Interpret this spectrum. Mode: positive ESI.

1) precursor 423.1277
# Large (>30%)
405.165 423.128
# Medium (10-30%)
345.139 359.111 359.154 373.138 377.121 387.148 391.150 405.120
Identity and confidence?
Tentative composition C20H23O10+. This scan alone may not settle the call. RT 4.0 min.

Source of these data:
Source given for the study: environmental samples
Acquired on: Q Exactive
Sample: setting: Station M; extract: solid phase extraction (PPL), methanol; material: dissolved organic matter from seawater (PPL extract); method: C18 reverse phase, Q Exactive, positive ESI
Dataset: Lab ETNP 2017 and 2018
